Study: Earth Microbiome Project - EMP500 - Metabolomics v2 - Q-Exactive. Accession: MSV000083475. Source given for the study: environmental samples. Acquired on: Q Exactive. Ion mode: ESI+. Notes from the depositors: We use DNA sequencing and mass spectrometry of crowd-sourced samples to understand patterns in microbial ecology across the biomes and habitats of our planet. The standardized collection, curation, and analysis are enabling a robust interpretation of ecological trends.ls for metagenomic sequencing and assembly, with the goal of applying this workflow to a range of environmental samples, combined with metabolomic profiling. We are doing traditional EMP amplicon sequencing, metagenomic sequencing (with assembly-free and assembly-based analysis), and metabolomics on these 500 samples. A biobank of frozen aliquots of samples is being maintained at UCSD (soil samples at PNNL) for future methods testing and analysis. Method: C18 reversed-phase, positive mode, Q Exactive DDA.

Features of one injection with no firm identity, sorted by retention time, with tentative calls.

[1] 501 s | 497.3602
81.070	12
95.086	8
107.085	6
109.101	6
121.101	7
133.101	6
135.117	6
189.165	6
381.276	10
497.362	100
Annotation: Tentative composition C30H50NaO4+.
Peak formulas, by exact mass: m/z 81.070 C6H9+; m/z 95.086 C7H11+; m/z 107.085 C8H11+; m/z 109.101 C8H13+; m/z 189.165 C14H21+; m/z 381.276 C24H38NaO2+ (loss of C6H12O2); m/z 497.362 C30H50NaO4+ (precursor)

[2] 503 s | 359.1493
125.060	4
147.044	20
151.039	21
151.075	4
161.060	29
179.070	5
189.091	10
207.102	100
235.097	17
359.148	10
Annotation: Tentatively COc1cc(C(=O)C(C)C(C)C(=O)c2ccc(O)c(OC)c2)ccc1O or a related isomer (C20H22O6, [M+H]+).
Peak formulas, by exact mass: m/z 125.060 C7H9O2+; m/z 147.044 C9H7O2+; m/z 151.039 C8H7O3+; m/z 151.075 C9H11O2+; m/z 161.060 C10H9O2+ (loss of C10H14O4); m/z 179.070 C10H11O3+ (loss of C10H12O3); m/z 189.091 C12H13O2+ (loss of C8H10O4); m/z 207.102 C12H15O3+ (loss of C8H8O3); m/z 235.097 C13H15O4+ (loss of C7H8O2); m/z 359.148 C20H23O6+ (precursor)
Chance of each structure for C20H22O6 [M+H]+: 0.31 COc1cc(C(=O)C(C)C(C)C(=O)c2ccc(O)c(OC)c2)ccc1O; 0.03 COc1cc(C(=O)C2COC(c3ccc(O)c(OC)c3)C2C)ccc1O; 0.66 none of these

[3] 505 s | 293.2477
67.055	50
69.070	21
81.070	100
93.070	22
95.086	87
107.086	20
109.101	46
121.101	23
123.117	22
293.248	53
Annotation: Tentatively the lipid FA 18:3 methyl ester (C19H32O2, [M+H]+).
Peak formulas, by exact mass: m/z 67.055 C5H7+; m/z 69.070 C5H9+; m/z 81.070 C6H9+; m/z 93.070 C7H9+; m/z 95.086 C7H11+ (loss of C12H22O2); m/z 107.086 C8H11+ (loss of C11H22O2); m/z 109.101 C8H13+ (loss of C11H20O2); m/z 123.117 C9H15+ (loss of C10H18O2); m/z 293.248 C19H33O2+ (precursor)

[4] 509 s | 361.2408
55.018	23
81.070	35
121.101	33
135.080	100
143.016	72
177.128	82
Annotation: Tentatively methyl 3-(3-dodecoxy-3-oxopropyl)sulfanylpropanoate, CCCCCCCCCCCCOC(=O)CCSCCC(=O)OC or a related isomer (C19H36O4S, [M+H]+). Likely class: Carboxylic acids and derivatives. A better scan would help confirm this.
Peak formulas, by exact mass: m/z 55.018 C3H3O+; m/z 81.070 C6H9+; m/z 135.080 C9H11O+; m/z 143.016 C6H7O2S+; m/z 177.128 C12H17O+ (loss of C7H20O3S)
Chance of each structure for C19H36O4S [M+H]+: 0.62 methyl 3-(3-dodecoxy-3-oxopropyl)sulfanylpropanoate, CCCCCCCCCCCCOC(=O)CCSCCC(=O)OC; 0.38 none of these

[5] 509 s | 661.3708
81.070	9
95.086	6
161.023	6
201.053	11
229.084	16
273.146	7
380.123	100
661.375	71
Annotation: Small ions: 95.086 C7H11+, 81.070 C6H9+. No formula scored well. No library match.

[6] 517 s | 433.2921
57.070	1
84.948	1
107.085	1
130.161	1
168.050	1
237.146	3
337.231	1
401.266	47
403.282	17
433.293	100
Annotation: Losses from the precursor: CH2O to 403.282, CH4O to 401.266. Candidate ion formulas, none certain: C24H42NaO5+, score 0.36. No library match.

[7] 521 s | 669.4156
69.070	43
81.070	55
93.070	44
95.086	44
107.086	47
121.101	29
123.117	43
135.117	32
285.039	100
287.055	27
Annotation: Candidate ion formulas, none certain: C43H57O6+, score 0.76. The first would be C43H56O6 as [M+H]+. Under C43H57O6+: fragment formulas: 287.055 C15H11O6+, 285.039 C15H9O6+, 123.117 C9H15+, 107.086 C8H11+, 95.086 C7H11+, 93.070 C7H9+, 81.070 C6H9+, 69.070 C5H9+. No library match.

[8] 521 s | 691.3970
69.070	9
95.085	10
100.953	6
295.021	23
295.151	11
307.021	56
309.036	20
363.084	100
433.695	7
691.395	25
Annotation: Small ions: 95.085 C7H11+, 69.070 C5H9+. Candidate ion formulas, none certain: C43H56NaO6+, score 0.12. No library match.

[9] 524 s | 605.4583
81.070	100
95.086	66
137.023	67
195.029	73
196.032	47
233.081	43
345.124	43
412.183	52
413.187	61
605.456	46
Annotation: Small ions: 95.086 C7H11+, 81.070 C6H9+. No formula scored well. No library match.

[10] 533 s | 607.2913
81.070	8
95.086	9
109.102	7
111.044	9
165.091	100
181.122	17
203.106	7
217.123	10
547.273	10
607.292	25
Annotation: Small ions: 165.091 C10H13O2+, 111.044 C6H7O2+, 109.102 C8H13+, 95.086 C7H11+, 81.070 C6H9+. Candidate ion formulas, none certain: C30H48NaO9S+, score 0.10. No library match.

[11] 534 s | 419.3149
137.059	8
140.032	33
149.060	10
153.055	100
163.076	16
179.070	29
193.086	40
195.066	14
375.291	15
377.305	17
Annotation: Losses from the precursor: C2H2O to 377.305. Small ions: 153.055 C8H9O3+. No formula scored well. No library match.

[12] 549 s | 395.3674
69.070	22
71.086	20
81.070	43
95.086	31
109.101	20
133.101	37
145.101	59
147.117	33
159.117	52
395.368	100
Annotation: Likely formula C29H50O2 ([M+H-2H2O]+, ion C29H47+). Likely class: Steroids and steroid derivatives.
Peak formulas, by exact mass: m/z 69.070 C5H9+; m/z 71.086 C5H11+; m/z 81.070 C6H9+; m/z 95.086 C7H11+; m/z 109.101 C8H13+; m/z 159.117 C12H15+; m/z 395.368 C29H47+ (precursor)

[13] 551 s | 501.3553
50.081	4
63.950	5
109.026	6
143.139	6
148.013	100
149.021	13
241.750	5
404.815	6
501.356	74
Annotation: Tentative composition C29H50NaO5+. This ion alone may not settle the call.
Peak formulas, by exact mass: m/z 109.026 C4H6NaO2+; m/z 148.013 C6H5NaO3+•; m/z 149.021 C6H6NaO3+; m/z 501.356 C29H50NaO5+ (precursor)

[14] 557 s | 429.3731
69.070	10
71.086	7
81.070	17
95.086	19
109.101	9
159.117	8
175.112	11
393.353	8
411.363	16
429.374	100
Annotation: Tentatively CCC(CCC(C)C1CCC2C3C(=O)C=C4CC(O)CCC4(C)C3CCC12C)C(C)C or a related isomer (C29H48O2, [M+H]+). Likely class: Steroids and steroid derivatives.
Peak formulas, by exact mass: m/z 69.070 C5H9+; m/z 71.086 C5H11+; m/z 81.070 C6H9+; m/z 95.086 C7H11+; m/z 109.101 C8H13+; m/z 159.117 C12H15+; m/z 175.112 C12H15O+; m/z 393.353 C29H45+ (loss of 2 H2O); m/z 411.363 C29H47O+ (loss of H2O); m/z 429.374 C29H49O2+ (precursor)
Chance of each structure for C29H48O2 [M+H]+: 0.40 CCC(CCC(C)C1CCC2C3C(=O)C=C4CC(O)CCC4(C)C3CCC12C)C(C)C; 0.08 Stigmastane-3,6-dione, CCC(CCC(C)C1CCC2C3CC(=O)C4CC(=O)CCC4(C)C3CCC12C)C(C)C; 0.04 CCC(CCC(C)C1CCC2C3C(C=O)=C4CC(O)CCC4(C)C3CCC12C)C(C)C; 0.03 CCC(CCC(C)C1CCC2C3C(=O)C(=O)C4CCCCC4(C)C3CCC12C)C(C)C; 0.45 none of these

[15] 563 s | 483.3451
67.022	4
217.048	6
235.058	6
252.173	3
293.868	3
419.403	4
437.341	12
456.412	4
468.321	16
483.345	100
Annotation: Tentative composition C29H48NaO4+.

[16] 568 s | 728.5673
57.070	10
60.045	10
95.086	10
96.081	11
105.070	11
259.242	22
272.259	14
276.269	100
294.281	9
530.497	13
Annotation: Probably HexCer 35:2;O3, C41H77NO9, as [M+H]+.
Peak formulas, by exact mass: m/z 57.070 C4H9+; m/z 60.045 C2H6NO+; m/z 95.086 C7H11+; m/z 96.081 C6H10N+; m/z 105.070 C8H9+; m/z 259.242 C19H31+; m/z 272.259 C16H34NO2+; m/z 276.269 C19H34N+

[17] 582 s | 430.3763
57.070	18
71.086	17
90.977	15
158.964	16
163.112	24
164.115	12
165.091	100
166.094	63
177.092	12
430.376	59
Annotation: The ion is C29H49O2+. Likely class: Prenol lipids. What was isolated is the M+1 isotope of that ion.

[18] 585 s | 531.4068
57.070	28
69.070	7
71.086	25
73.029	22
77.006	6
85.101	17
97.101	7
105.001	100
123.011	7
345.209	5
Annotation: Likely CCCCCCCCCCCCOC(=O)CCSCCC(=O)OCCCCCCC(O)CCCCC or a close isomer (C30H58O5S, [M+H]+). Likely class: Carboxylic acids and derivatives.
Peak formulas, by exact mass: m/z 57.070 C4H9+; m/z 69.070 C5H9+; m/z 71.086 C5H11+; m/z 73.029 C3H5O2+; m/z 77.006 C2H5OS+; m/z 85.101 C6H13+; m/z 97.101 C7H13+; m/z 105.001 C3H5O2S+; m/z 123.011 C3H7O3S+; m/z 345.209 C18H33O4S+ (loss of C12H26O)
Chance of each structure for C30H58O5S [M+H]+: 0.30 Didodecyl 3,3'-sulphinylbispropionate, CCCCCCCCCCCCOC(=O)CC[S+]([O-])CCC(=O)OCCCCCCCCCCCC; 0.05 CCCCCCCCCCCCOC(=O)CCSCCC(=O)OCCCCCCC(O)CCCCC; 0.04 CCCCCCCCCCCCOC(=O)CCSCC(O)C(=O)OCCCCCCCCCCCC; 0.03 CC(C)CCCCCCCCCOC(=O)CC[S+]([O-])CCC(=O)OCCCCCCCCCC(C)C (in silico); 0.03 CCCCCCCCCCCCOC(=O)CCSCCC(=O)OCCCCCCCCCCCCO (in silico); 0.55 none of these

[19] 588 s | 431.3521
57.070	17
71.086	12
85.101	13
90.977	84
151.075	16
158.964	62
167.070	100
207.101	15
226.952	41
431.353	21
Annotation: Tentative composition C28H47O3+.
Peak formulas, by exact mass: m/z 57.070 C4H9+; m/z 71.086 C5H11+; m/z 85.101 C6H13+; m/z 151.075 C9H11O2+; m/z 167.070 C9H11O3+; m/z 207.101 C12H15O3+; m/z 431.353 C28H47O3+ (precursor)
Chance of each structure for C28H46O3 [M+H]+: 0.28 CC(=CCC1=C(O)C(C)=C(C)C(=O)C1=O)CCCC(C)CCCC(C)CCCC(C)C; 0.16 CC1=C(C)C2=C(CCC(C)(CCCC(C)CCCC(C)CCCC(C)C)O2)C(=O)C1=O; 0.04 COC1=C(CC=C(C)CCCC(C)CCCC(C)CCCC(C)C)C(=O)C(C)=CC1=O; 0.52 none of these

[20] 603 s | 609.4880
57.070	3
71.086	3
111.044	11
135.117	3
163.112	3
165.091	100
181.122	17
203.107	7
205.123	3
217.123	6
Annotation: The ion is C40H65O4+. A better scan would help confirm this.
Peak formulas, by exact mass: m/z 111.044 C6H7O2+; m/z 165.091 C10H13O2+; m/z 181.122 C11H17O2+; m/z 203.107 C13H15O2+; m/z 217.123 C14H17O2+

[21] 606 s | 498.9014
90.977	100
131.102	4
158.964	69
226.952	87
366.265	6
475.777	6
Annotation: Likely salt cluster ion: C7H3O10F6Na6+.

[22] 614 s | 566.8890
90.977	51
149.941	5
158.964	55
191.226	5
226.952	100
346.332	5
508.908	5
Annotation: Reads as inorganic or metal-containing ion.

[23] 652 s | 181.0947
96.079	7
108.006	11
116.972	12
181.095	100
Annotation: Likely formula C7H14N2O2 ([M+Na]+, ion C7H14N2NaO2+).
Peak formulas, by exact mass: m/z 96.079 C4H11NNa+ (loss of C3H3NO2); m/z 108.006 C3H3NNaO2+ (loss of C4H11N); m/z 181.095 C7H14N2NaO2+ (precursor)
Chance of each structure for C7H14N2O2 [M+Na]+: 0.28 N-(diethylcarbamoyl)acetamide, CCN(CC)C(=O)NC(C)=O; 0.72 none of these

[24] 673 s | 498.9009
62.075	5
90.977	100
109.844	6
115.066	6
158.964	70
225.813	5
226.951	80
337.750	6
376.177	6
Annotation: Likely salt cluster ion: C7H3O10F6Na6+.

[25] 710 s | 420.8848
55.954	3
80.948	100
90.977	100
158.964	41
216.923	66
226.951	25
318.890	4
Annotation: Reads as inorganic or metal-containing ion.

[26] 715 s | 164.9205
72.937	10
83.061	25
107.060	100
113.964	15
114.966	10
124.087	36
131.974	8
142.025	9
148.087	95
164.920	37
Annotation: No formula scored well. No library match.

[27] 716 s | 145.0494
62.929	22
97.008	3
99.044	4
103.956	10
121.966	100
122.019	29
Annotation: Tentative composition C6H9O4+. The call may need more than this one scan. Some main peaks are unassigned, so the spectrum may be mixed.

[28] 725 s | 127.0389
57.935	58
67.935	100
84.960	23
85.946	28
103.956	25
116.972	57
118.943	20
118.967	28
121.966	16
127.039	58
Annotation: The ion is C6H7O3+. A better scan would help confirm this. Some main peaks are unassigned, so the spectrum may be mixed.

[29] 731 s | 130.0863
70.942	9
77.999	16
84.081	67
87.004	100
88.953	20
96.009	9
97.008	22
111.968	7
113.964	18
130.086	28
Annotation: Likely formula C6H11NO2 ([M+H]+, ion C6H12NO2+). Some main peaks are unassigned, so the spectrum may be mixed.

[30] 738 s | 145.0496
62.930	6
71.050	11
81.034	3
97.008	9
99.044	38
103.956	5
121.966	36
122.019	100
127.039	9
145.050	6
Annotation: The ion is C6H9O4+. Some main peaks are unassigned, so the spectrum may be mixed.
